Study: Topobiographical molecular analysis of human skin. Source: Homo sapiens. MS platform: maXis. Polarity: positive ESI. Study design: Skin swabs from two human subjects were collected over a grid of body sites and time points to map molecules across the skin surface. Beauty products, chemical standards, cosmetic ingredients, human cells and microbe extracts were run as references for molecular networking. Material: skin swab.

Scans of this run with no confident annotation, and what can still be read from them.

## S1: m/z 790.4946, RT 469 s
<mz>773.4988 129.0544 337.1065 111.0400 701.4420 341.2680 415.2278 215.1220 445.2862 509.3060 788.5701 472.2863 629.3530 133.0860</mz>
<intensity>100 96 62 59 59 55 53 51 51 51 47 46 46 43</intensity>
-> Tentative composition C40H72NO14+.
Peaks:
701.4420 C37H65O12+ (loss of C3H7NO2)
629.3530 C32H53O12+
509.3060 C28H45O8+
472.2863 C24H42NO8+
341.2680 C20H37O4+
337.1065 C20H17O5+
133.0860 C6H13O3+
129.0544 C6H9O3+

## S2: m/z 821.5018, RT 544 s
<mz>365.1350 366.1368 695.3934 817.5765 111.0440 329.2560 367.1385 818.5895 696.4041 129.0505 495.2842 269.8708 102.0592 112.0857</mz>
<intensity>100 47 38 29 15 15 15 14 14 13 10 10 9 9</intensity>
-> Ion C43H74NaO13+, likely [M+Na]+ of C43H74O13; structure open. This ion alone may not settle the call.
Peaks:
495.2842 C25H44NaO8+
129.0505 C4H10NaO3+
111.0440 C6H7O2+

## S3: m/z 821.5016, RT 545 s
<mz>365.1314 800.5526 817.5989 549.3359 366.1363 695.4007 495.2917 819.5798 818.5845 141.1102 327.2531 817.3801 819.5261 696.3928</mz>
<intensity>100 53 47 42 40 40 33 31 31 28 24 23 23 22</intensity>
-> Tentative composition C43H74NaO13+. This ion alone may not settle the call.
